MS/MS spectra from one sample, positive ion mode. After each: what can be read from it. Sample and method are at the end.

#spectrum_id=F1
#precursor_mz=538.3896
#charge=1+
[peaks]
* 86.0966	6 "C5H12N+"
* 95.0853	4
* 104.1072	98 "C5H14NO+"
* 105.1098	4
* 113.0975	3
* 125.0001	3
* 184.0721	86 "C5H15NO4P+"
* 484.3869	3
* 520.3759	10 "C27H55NO6P+"
* 538.3846	100 "precursor"
$$$$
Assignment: Tentatively the lipid LPC 19:0 (C27H56NO7P, [M+H]+). Estimated probability 0.54.

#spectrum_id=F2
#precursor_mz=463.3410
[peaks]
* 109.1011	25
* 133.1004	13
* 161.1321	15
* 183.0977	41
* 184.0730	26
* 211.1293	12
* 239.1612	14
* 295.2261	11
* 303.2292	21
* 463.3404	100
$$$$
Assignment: Fragments with one fitting formula: 161.1321 C12H17+, 133.1004 C10H13+, 109.1011 C8H13+.

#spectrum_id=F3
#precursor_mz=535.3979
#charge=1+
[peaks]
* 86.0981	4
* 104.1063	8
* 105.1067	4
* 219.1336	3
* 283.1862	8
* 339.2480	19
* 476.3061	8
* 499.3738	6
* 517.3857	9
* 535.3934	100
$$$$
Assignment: Neutral losses: H2O to 517.3857. Fragments with one fitting formula: 104.1063 C5H14NO+.

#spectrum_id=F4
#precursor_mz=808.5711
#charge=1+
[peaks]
* 104.1076	3 "C5H14NO+"
* 184.0726	59 "C5H15NO4P+"
* 185.0743	1
* 650.4360	13 "C33H65NO9P+"
* 690.4685	5 "C36H69NO9P+"
* 691.4654	1
* 754.5349	2 "C42H77NO8P+"
* 772.5443	6 "C42H79NO9P+"
* 790.5554	16 "C42H81NO10P+"
* 808.5676	100 "precursor"
$$$$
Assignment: Likely formula C42H82NO11P ([M+H]+, ion C42H83NO11P+). Likely class: Glycerophospholipids. Estimated probability 0.76.
Candidates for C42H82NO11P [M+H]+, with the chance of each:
CCCCCCCCCCCCCCCC(=O)OCC(COP(=O)([O-])OCC[N+](C)(C)C)OC(=O)CCCCCCCC1OOC(CCCCCCCC)O1, p=0.44
not listed, p=0.56

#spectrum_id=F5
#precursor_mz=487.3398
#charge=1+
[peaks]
* 237.1456	2
* 245.1504	100 "C14H22NaO2+"
* 246.1514	5
* 247.1658	40 "C14H24NaO2+"
* 248.1695	2
* 263.1604	55 "C14H24NaO3+"
* 264.1654	2
* 265.1765	28 "C14H26NaO3+"
* 321.2395	1
* 487.3383	16 "precursor"
$$$$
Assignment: Ion formula probably C28H48NaO5+. Estimated probability 0.53.

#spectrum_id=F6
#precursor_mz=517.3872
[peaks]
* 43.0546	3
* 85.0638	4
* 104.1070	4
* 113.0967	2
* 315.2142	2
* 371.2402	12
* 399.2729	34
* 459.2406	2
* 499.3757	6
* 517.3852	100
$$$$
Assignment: Neutral losses: H2O to 499.3757. Fragments with one fitting formula: 104.1070 C5H14NO+, 43.0546 C3H7+.

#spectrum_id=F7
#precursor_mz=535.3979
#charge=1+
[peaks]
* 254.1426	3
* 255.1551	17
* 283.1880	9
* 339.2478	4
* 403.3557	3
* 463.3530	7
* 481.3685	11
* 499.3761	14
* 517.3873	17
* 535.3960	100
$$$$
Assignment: Neutral losses: H2O to 517.3873, 2 H2O to 499.3761, C5H8O4 to 403.3557.

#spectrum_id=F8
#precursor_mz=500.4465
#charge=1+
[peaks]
* 57.0706	1
* 72.0814	100 "C4H10N+"
* 165.0907	55 "C10H13O2+"
* 166.0924	1
* 179.1070	1
* 205.1194	1
* 207.1691	1
* 429.3708	4
* 500.4443	11 "precursor"
$$$$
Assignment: [M+H]+ of C33H57NO2; a weak lead is Cc1c(C)c2c(c(CN3CCCC3)c1O)CCC(C)(CCCC(C)CCCC(C)CCCC(C)C)O2 or something close to it. Likely class: Prenol lipids. Estimated probability 0.50.
Candidates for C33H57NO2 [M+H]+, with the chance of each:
Cc1c(C)c2c(c(CN3CCCC3)c1O)CCC(C)(CCCC(C)CCCC(C)CCCC(C)C)O2, p=0.37
Cc1c(C)c2c(c(C)c1O)CCC(C)(CCCC(C)CCCC(C)CCCC(C)CN1CCCC1)O2 (in silico), p=0.06
not listed, p=0.57

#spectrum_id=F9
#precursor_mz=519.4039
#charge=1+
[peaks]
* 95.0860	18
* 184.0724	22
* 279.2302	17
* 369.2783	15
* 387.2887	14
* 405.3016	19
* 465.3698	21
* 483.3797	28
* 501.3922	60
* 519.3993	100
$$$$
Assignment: Neutral losses: H2O to 501.3922, 3 H2O to 465.3698. Fragments with one fitting formula: 95.0860 C7H11+.

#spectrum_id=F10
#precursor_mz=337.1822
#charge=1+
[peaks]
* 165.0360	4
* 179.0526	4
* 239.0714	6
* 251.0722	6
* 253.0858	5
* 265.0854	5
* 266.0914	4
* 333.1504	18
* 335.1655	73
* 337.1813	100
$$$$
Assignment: Reads as iron adduct ion (FeC18H33O2+). Estimated probability 0.80.

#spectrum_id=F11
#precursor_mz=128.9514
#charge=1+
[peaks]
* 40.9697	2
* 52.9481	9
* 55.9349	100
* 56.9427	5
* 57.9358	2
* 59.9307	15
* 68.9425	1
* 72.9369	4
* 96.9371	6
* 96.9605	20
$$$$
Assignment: Reads as inorganic or metal-containing ion. Estimated probability 0.80.

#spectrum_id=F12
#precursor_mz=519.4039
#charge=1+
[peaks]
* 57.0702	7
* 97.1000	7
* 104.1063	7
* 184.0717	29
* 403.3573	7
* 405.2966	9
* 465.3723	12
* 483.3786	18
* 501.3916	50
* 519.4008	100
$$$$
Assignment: Neutral losses: H2O to 501.3916, 3 H2O to 465.3723. Fragments with one fitting formula: 104.1063 C5H14NO+, 57.0702 C4H9+.

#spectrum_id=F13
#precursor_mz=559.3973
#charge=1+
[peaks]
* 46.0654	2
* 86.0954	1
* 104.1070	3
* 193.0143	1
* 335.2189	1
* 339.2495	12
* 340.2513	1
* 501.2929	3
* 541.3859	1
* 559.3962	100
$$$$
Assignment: Fragments with one fitting formula: 104.1070 C5H14NO+, 46.0654 C2H8N+.

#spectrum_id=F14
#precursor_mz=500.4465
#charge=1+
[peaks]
* 72.0810	100 "C4H10N+"
* 73.0643	1
* 97.1007	2
* 123.1165	1
* 165.0902	64 "C10H13O2+"
* 166.0946	2
* 184.0723	2
* 429.3706	10 "C29H49O2+"
* 436.1009	2
* 500.4433	15 "precursor"
$$$$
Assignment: [M+H]+ of C33H57NO2; a weak lead is Cc1c(C)c2c(c(CN3CCCC3)c1O)CCC(C)(CCCC(C)CCCC(C)CCCC(C)C)O2 or something close to it. Likely class: Prenol lipids. Estimated probability 0.50.
Candidates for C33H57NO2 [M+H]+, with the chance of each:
Cc1c(C)c2c(c(CN3CCCC3)c1O)CCC(C)(CCCC(C)CCCC(C)CCCC(C)C)O2, p=0.37
Cc1c(C)c2c(c(C)c1O)CCC(C)(CCCC(C)CCCC(C)CCCC(C)CN1CCCC1)O2 (in silico), p=0.06
not listed, p=0.57

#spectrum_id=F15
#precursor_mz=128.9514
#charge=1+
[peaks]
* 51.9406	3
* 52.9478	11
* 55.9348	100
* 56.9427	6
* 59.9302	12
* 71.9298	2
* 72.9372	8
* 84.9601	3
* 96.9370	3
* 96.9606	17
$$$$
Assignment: Reads as inorganic or metal-containing ion. Estimated probability 0.80.

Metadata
Sample origin: Homo sapiens
Mass spectrometer: 6545 Q-TOF LC/MS
Study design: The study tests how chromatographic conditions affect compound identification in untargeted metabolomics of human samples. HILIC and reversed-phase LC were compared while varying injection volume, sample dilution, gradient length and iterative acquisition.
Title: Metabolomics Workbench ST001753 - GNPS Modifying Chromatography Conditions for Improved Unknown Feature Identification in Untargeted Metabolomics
